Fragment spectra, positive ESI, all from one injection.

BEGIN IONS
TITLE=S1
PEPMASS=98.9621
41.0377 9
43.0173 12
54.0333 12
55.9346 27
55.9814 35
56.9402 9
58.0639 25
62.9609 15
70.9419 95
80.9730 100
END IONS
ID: Reads as inorganic or metal-containing ion. Confidence 0.80.

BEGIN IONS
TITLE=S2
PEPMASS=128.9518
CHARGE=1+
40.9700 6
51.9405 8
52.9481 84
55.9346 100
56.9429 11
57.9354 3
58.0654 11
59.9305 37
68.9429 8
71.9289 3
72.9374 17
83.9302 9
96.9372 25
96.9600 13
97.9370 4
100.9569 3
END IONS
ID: Reads as inorganic or metal-containing ion. Confidence 0.80.

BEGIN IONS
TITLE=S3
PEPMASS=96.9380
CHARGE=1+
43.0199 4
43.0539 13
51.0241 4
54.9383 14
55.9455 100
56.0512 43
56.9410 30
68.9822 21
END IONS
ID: Reads as inorganic or metal-containing ion. Confidence 0.80.

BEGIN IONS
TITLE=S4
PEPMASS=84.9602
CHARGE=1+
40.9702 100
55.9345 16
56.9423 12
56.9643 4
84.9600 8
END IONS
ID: Reads as inorganic or metal-containing ion. Confidence 0.80.

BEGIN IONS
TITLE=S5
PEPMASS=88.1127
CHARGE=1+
41.0391 41 C3H5+ loss of C2H9N
43.0548 65 C3H7+ loss of C2H7N
44.0499 8 C2H6N+ loss of C3H8
46.0654 100 C2H8N+ loss of C3H6
55.9348 4
55.9573 5
58.0642 9 C3H8N+ loss of C2H6
60.0814 4 C3H10N+ loss of C2H4
72.9363 3
88.1122 13 C5H14N+ precursor
END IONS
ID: Ion C5H14N+, likely [M+H]+ of C5H13N; structure open. Confidence 0.89.
Ranked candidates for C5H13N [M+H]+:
N-ethylpropan-1-amine, CCCNCC: 16%
N,N-dimethylpropan-1-amine, CCCN(C)C: 8%
N-ethylpropan-2-amine, CCNC(C)C: 4%
methanidyl-methyl-propan-2-ylazanium, [CH2-][NH+](C)C(C)C: 3%
none of these: 69%

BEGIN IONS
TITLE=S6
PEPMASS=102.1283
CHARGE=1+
41.0387 13 C3H5+ loss of C3H11N
44.0499 11 C2H6N+ loss of C4H10
46.0655 42 C2H8N+ loss of C4H8
57.0699 4 C4H9+ loss of C2H7N
57.9346 3
58.0655 100 C3H8N+ loss of C3H8
67.9344 3
72.0813 16 C4H10N+ loss of C2H6
73.9335 6
74.0966 53 C4H12N+ loss of C2H4
102.1279 31 C6H16N+ precursor
END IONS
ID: [M+H]+ of C6H15N, probably Triethylamine, CCN(CC)CC. Confidence 0.80.
Ranked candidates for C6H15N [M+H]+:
Triethylamine, CCN(CC)CC: 80%
none of these: 20%

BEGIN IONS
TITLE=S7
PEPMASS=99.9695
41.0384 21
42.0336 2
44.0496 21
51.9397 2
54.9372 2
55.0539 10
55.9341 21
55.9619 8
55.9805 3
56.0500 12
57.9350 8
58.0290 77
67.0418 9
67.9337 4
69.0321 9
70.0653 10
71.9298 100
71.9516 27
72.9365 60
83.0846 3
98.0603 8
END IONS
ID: No confident match or formula.

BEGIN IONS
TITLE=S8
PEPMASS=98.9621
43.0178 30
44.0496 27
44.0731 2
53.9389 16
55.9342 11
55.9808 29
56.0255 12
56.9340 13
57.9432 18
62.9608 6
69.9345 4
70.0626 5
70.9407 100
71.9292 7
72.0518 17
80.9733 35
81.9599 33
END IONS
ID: Reads as inorganic or metal-containing ion. Confidence 0.80.

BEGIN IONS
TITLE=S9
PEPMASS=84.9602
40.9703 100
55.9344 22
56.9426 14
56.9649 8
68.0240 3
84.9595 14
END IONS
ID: Reads as inorganic or metal-containing ion. Confidence 0.80.

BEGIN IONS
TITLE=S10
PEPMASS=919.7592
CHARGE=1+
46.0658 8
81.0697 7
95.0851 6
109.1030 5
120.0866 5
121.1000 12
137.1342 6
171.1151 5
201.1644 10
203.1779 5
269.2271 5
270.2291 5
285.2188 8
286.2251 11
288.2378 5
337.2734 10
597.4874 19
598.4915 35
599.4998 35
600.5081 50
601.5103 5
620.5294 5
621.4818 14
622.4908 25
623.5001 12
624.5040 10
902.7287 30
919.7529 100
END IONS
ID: Precursor loses NH3 to 902.7287. Low-mass fragments fit 95.0851 C7H11+, 81.0697 C6H9+.

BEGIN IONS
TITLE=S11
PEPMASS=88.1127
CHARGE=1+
41.0390 42 C3H5+ loss of C2H9N
43.0546 51 C3H7+ loss of C2H7N
44.0502 7 C2H6N+ loss of C3H8
46.0657 100 C2H8N+ loss of C3H6
55.9575 5
58.0653 4 C3H8N+ loss of C2H6
59.9301 3
60.0805 5 C3H10N+ loss of C2H4
70.9431 2
72.9370 3
77.9437 2
88.1120 10 C5H14N+ precursor
END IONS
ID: Ion C5H14N+, likely [M+H]+ of C5H13N; structure open. Class: Organonitrogen compounds. Confidence 0.89.
Ranked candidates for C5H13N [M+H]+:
N-ethylpropan-1-amine, CCCNCC: 16%
N,N-dimethylpropan-1-amine, CCCN(C)C: 8%
N-ethylpropan-2-amine, CCNC(C)C: 4%
methanidyl-methyl-propan-2-ylazanium, [CH2-][NH+](C)C(C)C: 3%
none of these: 69%

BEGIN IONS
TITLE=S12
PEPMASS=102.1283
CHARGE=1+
41.0389 9 C3H5+ loss of C3H11N
44.0507 6
46.0655 49 C2H8N+ loss of C4H8
57.0701 6 C4H9+ loss of C2H7N
58.0657 100 C3H8N+ loss of C3H8
72.0813 16 C4H10N+ loss of C2H6
73.9375 8
74.0966 29 C4H12N+ loss of C2H4
102.1276 38 C6H16N+ precursor
END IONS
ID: [M+H]+ of C6H15N, probably Triethylamine, CCN(CC)CC. Class: Organonitrogen compounds. Confidence 0.80.
Ranked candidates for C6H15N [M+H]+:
Triethylamine, CCN(CC)CC: 80%
none of these: 20%

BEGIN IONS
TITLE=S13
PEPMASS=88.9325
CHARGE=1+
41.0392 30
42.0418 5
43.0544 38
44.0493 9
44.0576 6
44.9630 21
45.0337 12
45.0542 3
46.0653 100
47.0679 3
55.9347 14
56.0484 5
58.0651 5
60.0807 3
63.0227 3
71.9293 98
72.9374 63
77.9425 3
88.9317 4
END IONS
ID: Reads as iron adduct ion (FeHO2+). Confidence 0.97.

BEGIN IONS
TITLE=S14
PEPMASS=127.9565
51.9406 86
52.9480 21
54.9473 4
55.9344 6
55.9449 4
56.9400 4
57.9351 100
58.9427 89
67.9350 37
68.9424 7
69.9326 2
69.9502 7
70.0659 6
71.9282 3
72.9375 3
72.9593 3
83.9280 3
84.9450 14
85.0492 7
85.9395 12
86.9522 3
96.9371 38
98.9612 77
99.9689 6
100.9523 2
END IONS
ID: Reads as inorganic or metal-containing ion. Confidence 0.80.

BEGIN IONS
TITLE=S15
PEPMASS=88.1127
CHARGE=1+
41.0390 49 C3H5+ loss of C2H9N
43.0545 57 C3H7+ loss of C2H7N
44.0502 13 C2H6N+ loss of C3H8
46.0656 100 C2H8N+ loss of C3H6
53.9394 2
55.0534 2
55.9335 4
55.9576 3
58.0654 2
59.9304 3
60.0814 6 C3H10N+ loss of C2H4
70.9404 3
88.1123 16 C5H14N+ precursor
END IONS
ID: Ion C5H14N+, likely [M+H]+ of C5H13N; structure open. Confidence 0.89.
Ranked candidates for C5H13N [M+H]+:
N-ethylpropan-1-amine, CCCNCC: 16%
N,N-dimethylpropan-1-amine, CCCN(C)C: 8%
N-ethylpropan-2-amine, CCNC(C)C: 4%
methanidyl-methyl-propan-2-ylazanium, [CH2-][NH+](C)C(C)C: 3%
none of these: 69%

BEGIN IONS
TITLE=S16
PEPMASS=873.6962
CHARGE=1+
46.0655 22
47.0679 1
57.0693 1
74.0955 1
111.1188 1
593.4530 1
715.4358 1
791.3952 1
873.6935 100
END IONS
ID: Ion formula C55H94NaO6+; adduct and structure open. This ion alone may not settle the call.

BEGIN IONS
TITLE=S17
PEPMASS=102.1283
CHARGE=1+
41.0391 10 C3H5+ loss of C3H11N
44.0497 8 C2H6N+ loss of C4H10
46.0655 52 C2H8N+ loss of C4H8
57.0699 2
57.9353 4
58.0656 100 C3H8N+ loss of C3H8
72.0805 15 C4H10N+ loss of C2H6
72.9364 6
73.9367 4
74.0967 47 C4H12N+ loss of C2H4
102.1274 39 C6H16N+ precursor
END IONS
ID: [M+H]+ of C6H15N, probably Triethylamine, CCN(CC)CC. Confidence 0.80.
Ranked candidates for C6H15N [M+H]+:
Triethylamine, CCN(CC)CC: 80%
none of these: 20%

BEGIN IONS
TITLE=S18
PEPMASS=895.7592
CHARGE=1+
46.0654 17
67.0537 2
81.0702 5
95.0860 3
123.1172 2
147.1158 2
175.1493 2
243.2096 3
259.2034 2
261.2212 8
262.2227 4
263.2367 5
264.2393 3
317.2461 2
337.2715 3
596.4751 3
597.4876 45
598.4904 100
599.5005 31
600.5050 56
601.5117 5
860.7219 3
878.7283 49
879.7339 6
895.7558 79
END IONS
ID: Precursor loses NH3 to 878.7283. Low-mass fragments fit 81.0702 C6H9+, 46.0654 C2H8N+.

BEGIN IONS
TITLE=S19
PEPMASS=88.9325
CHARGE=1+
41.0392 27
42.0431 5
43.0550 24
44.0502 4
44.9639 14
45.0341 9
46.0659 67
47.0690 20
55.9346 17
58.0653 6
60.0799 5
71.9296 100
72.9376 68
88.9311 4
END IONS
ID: Reads as iron adduct ion (FeHO2+). Confidence 0.97.

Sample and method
Species: Homo sapiens
Mass spectrometer: 6545 Q-TOF LC/MS
Dose: 30 uL injection
Title: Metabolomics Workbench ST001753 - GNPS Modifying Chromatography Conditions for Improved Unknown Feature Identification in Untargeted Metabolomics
Tags: GNPS
MassIVE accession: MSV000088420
